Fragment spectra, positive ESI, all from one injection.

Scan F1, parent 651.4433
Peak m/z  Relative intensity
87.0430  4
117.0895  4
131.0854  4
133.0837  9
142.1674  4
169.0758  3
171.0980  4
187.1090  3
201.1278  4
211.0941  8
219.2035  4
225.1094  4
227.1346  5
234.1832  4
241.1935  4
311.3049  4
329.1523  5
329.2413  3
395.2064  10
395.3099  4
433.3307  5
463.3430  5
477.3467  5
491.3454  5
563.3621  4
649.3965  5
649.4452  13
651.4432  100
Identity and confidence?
Ion formula probably C35H64NaO9+. Another ion of the same compound would help confirm this. Observed at 8.0 min.

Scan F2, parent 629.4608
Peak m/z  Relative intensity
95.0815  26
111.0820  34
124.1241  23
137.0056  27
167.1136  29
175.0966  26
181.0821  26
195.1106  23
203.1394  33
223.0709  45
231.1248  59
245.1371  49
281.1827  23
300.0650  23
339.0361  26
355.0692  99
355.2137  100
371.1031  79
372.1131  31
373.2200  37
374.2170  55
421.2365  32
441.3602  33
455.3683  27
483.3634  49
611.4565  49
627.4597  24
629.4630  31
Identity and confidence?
Ion formula probably C35H65O9+. A better scan would help confirm this. Much of the strong signal is not assigned to this ion. Observed at 8.0 min.

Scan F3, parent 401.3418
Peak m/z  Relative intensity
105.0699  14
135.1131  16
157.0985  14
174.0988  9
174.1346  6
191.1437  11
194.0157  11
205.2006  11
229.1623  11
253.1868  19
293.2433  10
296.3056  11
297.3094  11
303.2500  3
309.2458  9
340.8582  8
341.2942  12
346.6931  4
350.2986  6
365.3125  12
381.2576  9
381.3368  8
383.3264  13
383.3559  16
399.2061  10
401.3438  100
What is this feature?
Ion formula probably C27H45O2+. Observed at 8.0 min.

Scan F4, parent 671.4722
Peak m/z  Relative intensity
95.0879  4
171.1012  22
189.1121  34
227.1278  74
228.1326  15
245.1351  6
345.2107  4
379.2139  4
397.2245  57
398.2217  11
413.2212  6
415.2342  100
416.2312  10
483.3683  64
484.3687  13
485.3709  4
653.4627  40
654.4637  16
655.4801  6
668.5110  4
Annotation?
Ion formula probably C37H67O10+. Observed at 8.1 min.
Peak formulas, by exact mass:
- m/z 171.1012 C9H15O3+
- m/z 189.1121 C9H17O4+
- m/z 227.1278 C12H19O4+
- m/z 397.2245 C21H33O7+
- m/z 415.2342 C21H35O8+
- m/z 483.3683 C28H51O6+ loss of C9H16O4
- m/z 653.4627 C37H65O9+ loss of H2O

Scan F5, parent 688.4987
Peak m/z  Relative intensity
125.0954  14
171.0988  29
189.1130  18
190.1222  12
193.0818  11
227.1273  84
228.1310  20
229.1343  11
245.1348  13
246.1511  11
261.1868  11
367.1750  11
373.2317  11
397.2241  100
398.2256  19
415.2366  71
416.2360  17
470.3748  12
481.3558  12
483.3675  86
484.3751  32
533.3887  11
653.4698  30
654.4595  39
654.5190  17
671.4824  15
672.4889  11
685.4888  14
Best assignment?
The ion is C37H70NO10+. Observed at 8.1 min.

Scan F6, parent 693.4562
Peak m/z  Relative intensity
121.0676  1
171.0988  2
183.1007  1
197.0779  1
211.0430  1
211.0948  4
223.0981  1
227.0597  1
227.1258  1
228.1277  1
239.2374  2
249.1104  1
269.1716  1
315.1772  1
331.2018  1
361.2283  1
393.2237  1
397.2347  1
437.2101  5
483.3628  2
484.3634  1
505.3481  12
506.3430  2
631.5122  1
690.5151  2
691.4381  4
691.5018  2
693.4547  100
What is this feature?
Ion formula probably C37H66NaO10+. Observed at 8.1 min.
Peak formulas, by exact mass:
- m/z 171.0988 C7H16NaO3+
- m/z 183.1007 C10H15O3+
- m/z 197.0779 C8H14NaO4+
- m/z 211.0430 C6H11O8+
- m/z 239.2374 C16H31O+
- m/z 269.1716 C13H26NaO4+
- m/z 315.1772 C14H28NaO6+
- m/z 483.3628 C26H52NaO6+
- m/z 693.4547 precursor

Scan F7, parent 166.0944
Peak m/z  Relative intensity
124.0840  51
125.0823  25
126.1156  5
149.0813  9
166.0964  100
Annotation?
Ion formula probably C6H13N3NaO+. A better scan would help confirm this. Estimated probability 0.60. Observed at 8.1 min.
Peak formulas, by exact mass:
- m/z 124.0840 C4H11N3Na+ loss of C2H2O
- m/z 166.0964 precursor

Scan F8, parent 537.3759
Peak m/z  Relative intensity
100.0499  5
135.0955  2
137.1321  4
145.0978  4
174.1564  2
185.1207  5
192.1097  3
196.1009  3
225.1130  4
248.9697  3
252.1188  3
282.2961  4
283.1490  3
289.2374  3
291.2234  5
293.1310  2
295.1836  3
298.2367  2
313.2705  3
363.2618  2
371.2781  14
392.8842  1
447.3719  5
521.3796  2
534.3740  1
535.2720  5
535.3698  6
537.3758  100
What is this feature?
Ion formula probably C29H54NaO7+. Another ion of the same compound would help confirm this. Observed at 8.1 min.

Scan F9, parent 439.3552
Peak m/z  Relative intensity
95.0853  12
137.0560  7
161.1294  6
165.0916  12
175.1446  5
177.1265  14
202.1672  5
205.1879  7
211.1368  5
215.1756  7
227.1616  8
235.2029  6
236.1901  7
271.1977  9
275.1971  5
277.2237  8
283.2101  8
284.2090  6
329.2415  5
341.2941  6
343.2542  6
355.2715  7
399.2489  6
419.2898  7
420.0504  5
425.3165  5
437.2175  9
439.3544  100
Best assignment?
Ion formula probably C30H47O2+. A better scan would help confirm this. Observed at 8.1 min.

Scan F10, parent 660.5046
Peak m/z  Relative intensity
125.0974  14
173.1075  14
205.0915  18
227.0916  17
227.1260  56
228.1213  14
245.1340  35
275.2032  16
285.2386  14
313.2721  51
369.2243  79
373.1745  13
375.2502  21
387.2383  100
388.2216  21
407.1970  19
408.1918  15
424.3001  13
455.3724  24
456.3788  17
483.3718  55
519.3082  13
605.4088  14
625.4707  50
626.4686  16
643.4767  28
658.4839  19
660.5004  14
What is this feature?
The ion is C36H70NO9+. A better scan would help confirm this. Observed at 8.1 min.

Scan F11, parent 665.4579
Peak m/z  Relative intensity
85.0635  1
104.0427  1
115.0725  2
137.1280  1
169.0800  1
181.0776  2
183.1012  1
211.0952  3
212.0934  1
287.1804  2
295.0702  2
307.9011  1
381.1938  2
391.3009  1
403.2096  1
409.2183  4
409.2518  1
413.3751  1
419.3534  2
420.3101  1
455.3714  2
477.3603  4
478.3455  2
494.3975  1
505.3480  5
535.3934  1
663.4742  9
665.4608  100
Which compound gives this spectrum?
The ion is C36H66NaO9+. Another ion of the same compound would help confirm this. Observed at 8.1 min.

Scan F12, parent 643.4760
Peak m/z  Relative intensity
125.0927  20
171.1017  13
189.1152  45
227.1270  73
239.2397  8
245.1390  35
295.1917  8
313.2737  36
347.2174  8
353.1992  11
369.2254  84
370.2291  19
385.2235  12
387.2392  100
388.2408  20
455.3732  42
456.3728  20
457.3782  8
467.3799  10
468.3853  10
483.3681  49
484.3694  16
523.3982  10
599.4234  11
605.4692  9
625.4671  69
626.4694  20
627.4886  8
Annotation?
Ion formula probably C36H67O9+. Observed at 8.2 min.
Peak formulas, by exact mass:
- m/z 171.1017 C9H15O3+
- m/z 227.1270 C12H19O4+
- m/z 245.1390 C12H21O5+
- m/z 295.1917 C17H27O4+
- m/z 313.2737 C19H37O3+
- m/z 369.2254 C20H33O6+
- m/z 385.2235 C20H33O7+
- m/z 387.2392 C20H35O7+
- m/z 455.3732 C27H51O5+ loss of C9H16O4
- m/z 483.3681 C28H51O6+ loss of C8H16O3
- m/z 523.3982 C31H55O6+ loss of C5H12O3
- m/z 625.4671 C36H65O8+ loss of H2O

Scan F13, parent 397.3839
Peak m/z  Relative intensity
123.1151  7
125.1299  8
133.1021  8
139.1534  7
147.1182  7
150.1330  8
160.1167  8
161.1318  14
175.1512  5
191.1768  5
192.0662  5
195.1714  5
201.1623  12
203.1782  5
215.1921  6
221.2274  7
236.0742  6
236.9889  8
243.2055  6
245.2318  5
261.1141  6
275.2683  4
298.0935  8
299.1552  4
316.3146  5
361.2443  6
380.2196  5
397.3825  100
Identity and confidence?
The ion is C29H49+. A better scan would help confirm this. Observed at 8.2 min.

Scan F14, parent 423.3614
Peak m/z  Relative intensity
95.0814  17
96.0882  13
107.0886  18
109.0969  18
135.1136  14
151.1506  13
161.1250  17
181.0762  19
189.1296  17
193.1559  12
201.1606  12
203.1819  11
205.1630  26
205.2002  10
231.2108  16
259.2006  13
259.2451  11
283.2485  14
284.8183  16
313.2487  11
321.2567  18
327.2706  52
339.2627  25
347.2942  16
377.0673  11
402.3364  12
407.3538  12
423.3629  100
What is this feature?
Ion formula probably C30H47O+. Much of the strong signal is not assigned to this ion. Observed at 8.2 min.

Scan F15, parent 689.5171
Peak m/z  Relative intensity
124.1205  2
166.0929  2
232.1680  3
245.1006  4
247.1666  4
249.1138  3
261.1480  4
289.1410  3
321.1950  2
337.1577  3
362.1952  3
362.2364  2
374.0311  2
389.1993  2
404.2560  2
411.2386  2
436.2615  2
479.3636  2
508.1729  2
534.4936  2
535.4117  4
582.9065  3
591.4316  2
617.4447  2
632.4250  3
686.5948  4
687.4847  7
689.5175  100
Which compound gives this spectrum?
Ion formula probably C36H74NaO10+. Another ion of the same compound would help confirm this. Observed at 8.3 min.

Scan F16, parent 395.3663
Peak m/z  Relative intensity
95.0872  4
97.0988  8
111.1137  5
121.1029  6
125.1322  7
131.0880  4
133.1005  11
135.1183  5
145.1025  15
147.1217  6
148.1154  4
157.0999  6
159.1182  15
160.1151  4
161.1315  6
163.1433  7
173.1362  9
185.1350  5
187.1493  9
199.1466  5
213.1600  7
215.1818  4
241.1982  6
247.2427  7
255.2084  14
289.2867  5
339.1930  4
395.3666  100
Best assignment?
The ion is C29H47+. Observed at 8.3 min.

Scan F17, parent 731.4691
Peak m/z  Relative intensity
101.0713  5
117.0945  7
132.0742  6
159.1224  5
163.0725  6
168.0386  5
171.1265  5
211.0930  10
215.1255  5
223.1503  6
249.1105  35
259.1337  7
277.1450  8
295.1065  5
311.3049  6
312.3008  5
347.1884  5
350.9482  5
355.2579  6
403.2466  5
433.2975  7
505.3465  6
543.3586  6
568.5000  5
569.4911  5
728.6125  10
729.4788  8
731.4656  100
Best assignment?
Small ions: 101.0713 C4H9N2O+. Observed at 8.3 min.

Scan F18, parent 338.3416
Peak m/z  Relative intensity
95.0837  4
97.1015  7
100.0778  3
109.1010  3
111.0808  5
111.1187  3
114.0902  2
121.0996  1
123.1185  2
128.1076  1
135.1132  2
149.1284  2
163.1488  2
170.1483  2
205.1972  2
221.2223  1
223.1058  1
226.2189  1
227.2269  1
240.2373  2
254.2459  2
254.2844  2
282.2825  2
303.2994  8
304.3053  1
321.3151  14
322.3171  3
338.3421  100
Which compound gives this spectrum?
Probably FA 22:1 amide, C22H43NO, as [M+H]+. Estimated probability 0.75. Observed at 8.3 min.
Peak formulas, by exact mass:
- m/z 97.1015 C7H13+
- m/z 109.1010 C8H13+
- m/z 111.0808 C7H11O+
- m/z 114.0902 C6H12NO+
- m/z 128.1076 C7H14NO+
- m/z 163.1488 C12H19+ loss of C10H25NO
- m/z 254.2459 C16H32NO+ loss of C6H12
- m/z 254.2844 C17H36N+ loss of C5H8O
- m/z 321.3151 C22H41O+ loss of NH3
- m/z 338.3421 precursor

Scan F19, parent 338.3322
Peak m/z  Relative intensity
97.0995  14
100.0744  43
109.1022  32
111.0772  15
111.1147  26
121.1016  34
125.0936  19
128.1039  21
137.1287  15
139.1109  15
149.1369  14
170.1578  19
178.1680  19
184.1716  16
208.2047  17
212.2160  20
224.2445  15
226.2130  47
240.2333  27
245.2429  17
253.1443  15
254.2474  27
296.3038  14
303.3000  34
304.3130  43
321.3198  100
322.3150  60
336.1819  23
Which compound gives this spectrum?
Small ions: 121.1016 C9H13+, 109.1022 C8H13+. Observed at 8.3 min.

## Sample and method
Organism: Homo sapiens
Instrument: maXis
Preparation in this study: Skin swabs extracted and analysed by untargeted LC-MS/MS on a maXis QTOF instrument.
Clinical group: psoriasis
Material: skin swab
Study: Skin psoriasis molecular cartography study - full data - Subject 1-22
Tags: Skin, Psoriasis
